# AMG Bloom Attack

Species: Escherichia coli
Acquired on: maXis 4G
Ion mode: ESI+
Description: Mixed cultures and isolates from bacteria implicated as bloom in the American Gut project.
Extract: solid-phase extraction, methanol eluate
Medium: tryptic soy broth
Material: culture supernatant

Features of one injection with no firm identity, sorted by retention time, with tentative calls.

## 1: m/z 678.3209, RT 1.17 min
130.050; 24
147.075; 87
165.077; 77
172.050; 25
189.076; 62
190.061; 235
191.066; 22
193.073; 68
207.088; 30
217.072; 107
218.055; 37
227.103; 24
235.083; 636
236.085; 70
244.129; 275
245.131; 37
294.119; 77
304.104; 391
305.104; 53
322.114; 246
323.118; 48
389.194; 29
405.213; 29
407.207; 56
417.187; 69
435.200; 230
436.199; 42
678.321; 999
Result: Best ion formula, uncertain: C29H44N9O10+.
Peaks:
- 147.075 C5H11N2O3+
- 165.077 C7H9N4O+
- 190.061 C9H8N3O2+
- 193.073 C10H11NO3+•
- 217.072 C12H11NO3+•
- 218.055 C10H8N3O3+
- 678.321 C29H44N9O10+ (precursor)

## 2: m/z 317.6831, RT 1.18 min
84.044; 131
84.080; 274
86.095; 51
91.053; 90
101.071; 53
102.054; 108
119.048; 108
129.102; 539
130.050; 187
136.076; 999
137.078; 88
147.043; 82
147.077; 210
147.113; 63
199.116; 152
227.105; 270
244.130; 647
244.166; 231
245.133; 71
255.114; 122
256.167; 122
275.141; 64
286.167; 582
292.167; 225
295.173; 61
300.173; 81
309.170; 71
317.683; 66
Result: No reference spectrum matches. No formula scored well. Low-mass fragments fit 102.054 C4H8NO2+, 101.071 C4H9N2O+, 91.053 C7H7+, 86.095 C5H12N+, 84.080 C5H10N+, 84.044 C4H6NO+. Often a marker: 84.080 (lysine or pipecolate immonium); isomers are possible.

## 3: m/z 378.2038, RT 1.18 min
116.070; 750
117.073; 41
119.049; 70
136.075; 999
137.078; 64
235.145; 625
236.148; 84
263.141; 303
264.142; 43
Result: [M+H]+ of C19H27N3O5; a weak lead is Tyr-Val-Pro, CC(C)C(NC(=O)C(N)Cc1ccc(O)cc1)C(=O)N1CCCC1C(=O)O or something close to it.
Peaks:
- 116.070 C5H10NO2+
- 119.049 C8H7O+
- 136.075 C8H10NO+
- 263.141 C17H17N3+•
Chance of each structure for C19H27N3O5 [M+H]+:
- Val-Tyr-Pro, CC(C)C(N)C(=O)NC(Cc1ccc(O)cc1)C(=O)N1CCCC1C(=O)O (27%)
- Tyr-Val-Pro, CC(C)C(NC(=O)C(N)Cc1ccc(O)cc1)C(=O)N1CCCC1C(=O)O (20%)
- not listed (53%)

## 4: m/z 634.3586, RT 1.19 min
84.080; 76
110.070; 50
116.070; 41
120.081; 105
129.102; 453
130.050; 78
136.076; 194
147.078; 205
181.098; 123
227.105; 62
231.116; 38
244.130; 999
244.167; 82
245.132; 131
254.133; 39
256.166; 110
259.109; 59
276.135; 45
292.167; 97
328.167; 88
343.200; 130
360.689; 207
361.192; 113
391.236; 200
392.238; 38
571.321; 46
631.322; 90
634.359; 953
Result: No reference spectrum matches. No formula scored well. Low-mass fragments fit 136.076 C8H10NO+, 130.050 C5H8NO3+, 120.081 C8H10N+, 110.070 C5H8N3+, 84.080 C5H10N+. Often a marker: 136.076 (tyrosine immonium); isomers are possible.

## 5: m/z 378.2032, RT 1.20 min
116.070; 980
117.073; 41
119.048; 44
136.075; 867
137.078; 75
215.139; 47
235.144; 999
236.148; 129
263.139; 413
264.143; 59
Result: Ion formula C19H28N3O5+; adduct and structure open.
Peaks:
- 116.070 C5H10NO2+
- 119.048 C8H7O+
- 136.075 C8H10NO+
- 215.139 C10H19N2O3+
- 263.139 C14H19N2O3+

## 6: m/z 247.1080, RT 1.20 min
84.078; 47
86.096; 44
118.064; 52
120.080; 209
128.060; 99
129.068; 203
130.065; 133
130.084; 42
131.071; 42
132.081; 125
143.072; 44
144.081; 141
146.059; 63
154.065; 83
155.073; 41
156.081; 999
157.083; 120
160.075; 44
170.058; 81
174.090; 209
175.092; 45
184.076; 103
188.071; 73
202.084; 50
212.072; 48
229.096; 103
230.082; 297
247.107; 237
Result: Ion formula C13H15N2O3+; adduct and structure open. A better scan would help confirm this.

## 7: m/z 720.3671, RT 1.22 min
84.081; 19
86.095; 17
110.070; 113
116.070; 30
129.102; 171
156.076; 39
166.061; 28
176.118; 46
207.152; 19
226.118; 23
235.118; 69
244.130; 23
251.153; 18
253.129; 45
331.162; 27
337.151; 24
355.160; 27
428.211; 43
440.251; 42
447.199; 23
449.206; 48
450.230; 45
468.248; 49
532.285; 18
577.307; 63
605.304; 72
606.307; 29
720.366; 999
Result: Ion C32H50N9O10+, likely [M+H]+ of C32H49N9O10; structure open.
Peaks:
- 84.081 C5H10N+
- 110.070 C5H8N3+
- 116.070 C5H10NO2+
- 129.102 C6H13N2O+
- 156.076 C6H10N3O2+
- 176.118 C10H14N3+
- 226.118 C10H16N3O3+
- 235.118 C11H15N4O2+
- 244.130 C11H14N7+
- 251.153 C17H19N2+
- 253.129 C11H17N4O3+
- 720.366 C32H50N9O10+ (precursor)

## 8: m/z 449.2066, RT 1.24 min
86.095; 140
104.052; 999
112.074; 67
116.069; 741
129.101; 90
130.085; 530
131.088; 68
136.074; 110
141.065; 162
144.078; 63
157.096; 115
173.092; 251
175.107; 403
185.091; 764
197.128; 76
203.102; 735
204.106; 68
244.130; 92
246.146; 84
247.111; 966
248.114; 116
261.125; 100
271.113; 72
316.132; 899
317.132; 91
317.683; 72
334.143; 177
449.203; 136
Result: [M+H]+ of C18H32N4O7S; a weak lead is CSCCC(NC(=O)C(NC(=O)C(N)C(C)O)C(C)O)C(=O)N1CCCC1C(=O)O or something close to it.
Peaks:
- 86.095 C5H12N+
- 104.052 C4H10NS+
- 116.069 C5H10NO2+
- 129.101 C6H13N2O+
- 130.085 C6H12NO2+
- 136.074 C8H10NO+
- 141.065 C6H9N2O2+
- 157.096 C7H13N2O2+
- 173.092 C7H13N2O3+
- 175.107 C7H15N2O3+
- 185.091 C8H13N2O3+
- 197.128 C10H17N2O2+
- 203.102 C8H15N2O4+
- 246.146 C15H20NO2+
- 247.111 C10H19N2O3S+
- 261.125 C11H21N2O3S+
- 449.203 C18H33N4O7S+ (precursor)
Chance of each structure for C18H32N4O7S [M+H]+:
- CSCCC(NC(=O)C(NC(=O)C(N)C(C)O)C(C)O)C(=O)N1CCCC1C(=O)O (52%)
- not listed (48%)

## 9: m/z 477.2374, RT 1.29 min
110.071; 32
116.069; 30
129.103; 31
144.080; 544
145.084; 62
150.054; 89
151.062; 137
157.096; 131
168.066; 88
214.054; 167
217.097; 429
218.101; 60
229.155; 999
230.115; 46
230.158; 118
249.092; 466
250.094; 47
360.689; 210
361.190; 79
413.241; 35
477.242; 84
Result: Ion C20H37N4O7S+, likely [M+H]+ of C20H36N4O7S; structure open. A better scan would help confirm this.
Peaks:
- 144.080 C10H10N+
- 150.054 C8H8NO2+
- 151.062 C8H9NO2+•
- 157.096 C7H13N2O2+
- 217.097 C12H13N2O2+
- 229.155 C14H19N3+•
- 361.190 C15H29N4O4S+
Chance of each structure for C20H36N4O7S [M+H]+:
- CCC(C)C(NC(=O)C1CCCN1C(=O)C(CCS(C)=O)NC(=O)C(N)C(C)O)C(=O)O (in silico) (7%)
- CC(C)CC(NC(=O)C1CCCN1C(=O)C(CCS(C)=O)NC(=O)C(N)C(C)O)C(=O)O (in silico) (3%)
- not listed (90%)

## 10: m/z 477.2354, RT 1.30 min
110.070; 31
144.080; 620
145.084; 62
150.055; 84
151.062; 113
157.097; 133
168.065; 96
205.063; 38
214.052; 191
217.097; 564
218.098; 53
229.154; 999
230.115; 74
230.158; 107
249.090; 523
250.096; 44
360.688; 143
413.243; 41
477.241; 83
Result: Best ion formula, uncertain: C20H37N4O7S+. A better scan would help confirm this.
Peaks:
- 144.080 C10H10N+
- 150.055 C8H8NO2+
- 157.097 C7H13N2O2+
- 168.065 C8H10NO3+
- 214.052 C9H12NO3S+
- 217.097 C12H13N2O2+
- 229.154 C11H21N2O3+

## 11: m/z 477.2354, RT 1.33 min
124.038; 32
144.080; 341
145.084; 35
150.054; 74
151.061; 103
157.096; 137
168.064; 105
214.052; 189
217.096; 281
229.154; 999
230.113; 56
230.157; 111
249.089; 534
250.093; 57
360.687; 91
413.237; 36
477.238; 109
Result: Best ion formula, uncertain: C20H37N4O7S+. A better scan would help confirm this.
Peaks:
- 144.080 C10H10N+
- 150.054 C8H8NO2+
- 151.061 C6H7N4O+
- 157.096 C7H13N2O2+
- 168.064 C8H10NO3+
- 214.052 C9H12NO3S+
- 217.096 C12H13N2O2+
- 229.154 C11H21N2O3+
- 230.113 C9H16N3O4+
- 477.238 C20H37N4O7S+ (precursor)

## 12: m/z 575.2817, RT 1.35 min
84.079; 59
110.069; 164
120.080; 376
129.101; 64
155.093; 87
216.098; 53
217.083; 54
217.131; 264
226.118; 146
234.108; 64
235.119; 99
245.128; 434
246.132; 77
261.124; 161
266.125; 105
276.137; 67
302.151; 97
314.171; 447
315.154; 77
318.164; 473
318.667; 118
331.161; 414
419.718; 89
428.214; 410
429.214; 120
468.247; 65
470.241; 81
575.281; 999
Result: Ion C27H39N6O8+, likely [M+H]+ of C27H38N6O8; structure open.
Peaks:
- 84.079 C5H10N+
- 120.080 C8H10N+
- 129.101 C6H13N2O+
- 155.093 C6H11N4O+
- 216.098 C8H14N3O4+
- 217.131 C13H17N2O+
- 226.118 C10H16N3O3+
- 234.108 C8H16N3O5+
- 235.119 C13H17NO3+•
- 245.128 C14H17N2O2+
- 276.137 C19H18NO+
- 318.164 C13H24N3O6+
- 468.247 C26H34N3O5+
- 575.281 C27H39N6O8+ (precursor)
Chance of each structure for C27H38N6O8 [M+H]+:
- NC(=O)CCC(NC(=O)C1CCCN1C(=O)C1CCCN1C(=O)C(N)Cc1ccccc1)C(=O)NC(CO)C(=O)O (48%)
- not listed (52%)

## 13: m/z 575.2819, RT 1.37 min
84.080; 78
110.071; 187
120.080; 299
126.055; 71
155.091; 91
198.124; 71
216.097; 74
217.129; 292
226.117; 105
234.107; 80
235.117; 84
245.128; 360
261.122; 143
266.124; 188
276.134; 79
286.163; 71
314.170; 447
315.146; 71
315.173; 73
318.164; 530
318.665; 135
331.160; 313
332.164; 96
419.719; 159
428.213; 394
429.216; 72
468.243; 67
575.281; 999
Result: Ion C27H39N6O8+, likely [M+H]+ of C27H38N6O8; structure open.
Peaks:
- 84.080 C5H10N+
- 110.071 C5H8N3+
- 120.080 C8H10N+
- 126.055 C6H8NO2+
- 155.091 C6H11N4O+
- 216.097 C8H14N3O4+
- 217.129 C8H17N4O3+
- 226.117 C10H16N3O3+
- 234.107 C8H16N3O5+
- 245.128 C14H17N2O2+
- 261.122 C14H17N2O3+
- 266.124 C11H16N5O3+
- 314.170 C14H24N3O5+
- 318.164 C13H24N3O6+
- 331.160 C13H23N4O6+
- 468.243 C21H34N5O7+
- 575.281 C27H39N6O8+ (precursor)
Chance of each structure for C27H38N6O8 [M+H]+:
- NC(=O)CCC(NC(=O)C1CCCN1C(=O)C1CCCN1C(=O)C(N)Cc1ccccc1)C(=O)NC(CO)C(=O)O (48%)
- not listed (52%)

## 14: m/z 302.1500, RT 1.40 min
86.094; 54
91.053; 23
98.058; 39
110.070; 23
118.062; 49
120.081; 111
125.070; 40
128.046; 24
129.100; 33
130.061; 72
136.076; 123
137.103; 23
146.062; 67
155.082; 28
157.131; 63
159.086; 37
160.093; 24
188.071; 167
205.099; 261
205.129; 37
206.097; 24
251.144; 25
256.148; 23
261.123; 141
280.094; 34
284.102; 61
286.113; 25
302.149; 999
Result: Best ion formula, uncertain: C16H20N3O3+. A better scan would help confirm this.

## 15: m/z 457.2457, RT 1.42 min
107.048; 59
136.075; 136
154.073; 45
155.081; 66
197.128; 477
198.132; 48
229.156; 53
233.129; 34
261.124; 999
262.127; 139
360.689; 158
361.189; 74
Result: [M+H]+ of C24H32N4O5; a weak lead is Mabetailiamide, CC(C)C1NC(=O)C2CCCN2C(=O)C(Cc2ccc(O)cc2)NC(=O)C2CCCN2C1=O or something close to it. Class: Carboxylic acids and derivatives.
Peaks:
- 107.048 C7H7O+
- 136.075 C8H10NO+
- 155.081 C7H11N2O2+
- 197.128 C10H17N2O2+
- 361.189 C23H25N2O2+ (CH8N2O3 lost)
Chance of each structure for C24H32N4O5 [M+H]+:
- Mabetailiamide, CC(C)C1NC(=O)C2CCCN2C(=O)C(Cc2ccc(O)cc2)NC(=O)C2CCCN2C1=O (59%)
- not listed (41%)

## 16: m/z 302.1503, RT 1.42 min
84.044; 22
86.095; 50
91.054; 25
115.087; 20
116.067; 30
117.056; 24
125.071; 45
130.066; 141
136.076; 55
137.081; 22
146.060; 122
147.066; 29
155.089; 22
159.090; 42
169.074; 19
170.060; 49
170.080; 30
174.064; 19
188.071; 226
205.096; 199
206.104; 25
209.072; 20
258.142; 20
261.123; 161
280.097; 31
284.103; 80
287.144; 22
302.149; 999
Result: Ion formula C16H20N3O3+; adduct and structure open.
Peaks:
- 84.044 C4H6NO+
- 91.054 C7H7+
- 117.056 C8H7N+•
- 125.071 C6H9N2O+
- 136.076 C8H10NO+
- 146.060 C9H8NO+
- 159.090 C10H11N2+
- 170.080 C8H12NO3+
- 174.064 C9H8N3O+
- 205.096 C11H13N2O2+ (C5H7NO lost)
- 206.104 C11H14N2O2+•
- 261.123 C14H17N2O3+ (C2H3N lost)
- 302.149 C16H20N3O3+ (precursor)

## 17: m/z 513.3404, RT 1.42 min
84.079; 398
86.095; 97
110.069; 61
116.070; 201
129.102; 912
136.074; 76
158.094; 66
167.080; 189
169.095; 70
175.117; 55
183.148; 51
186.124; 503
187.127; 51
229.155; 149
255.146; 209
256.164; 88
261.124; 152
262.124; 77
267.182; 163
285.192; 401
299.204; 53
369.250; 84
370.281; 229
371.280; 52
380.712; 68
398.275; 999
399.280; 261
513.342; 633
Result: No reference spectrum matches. No formula scored well. Low-mass fragments fit 116.070 C5H10NO2+, 86.095 C5H12N+, 84.079 C5H10N+. Often a marker: 84.079 (lysine or pipecolate immonium); isomers are possible.

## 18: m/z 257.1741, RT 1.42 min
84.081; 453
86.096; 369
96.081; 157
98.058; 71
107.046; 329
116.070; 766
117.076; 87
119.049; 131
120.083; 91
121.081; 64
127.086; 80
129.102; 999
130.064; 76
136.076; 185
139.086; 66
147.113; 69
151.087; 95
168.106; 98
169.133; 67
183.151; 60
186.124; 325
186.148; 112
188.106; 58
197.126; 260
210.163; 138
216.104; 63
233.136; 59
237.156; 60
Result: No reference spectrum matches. No formula scored well. Low-mass fragments fit 130.064 C9H8N+, 96.081 C6H10N+, 86.096 C5H12N+, 84.081 C5H10N+. Often a marker: 86.096 (leucine or isoleucine immonium), 84.081 (lysine or pipecolate immonium); isomers are possible.

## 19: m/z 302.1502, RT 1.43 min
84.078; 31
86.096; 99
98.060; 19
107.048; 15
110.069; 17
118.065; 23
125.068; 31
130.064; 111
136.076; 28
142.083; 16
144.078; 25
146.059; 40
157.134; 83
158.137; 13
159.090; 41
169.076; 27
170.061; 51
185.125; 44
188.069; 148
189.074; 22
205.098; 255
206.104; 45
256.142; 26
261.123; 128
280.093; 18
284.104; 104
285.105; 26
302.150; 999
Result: Ion formula C16H20N3O3+; adduct and structure open.
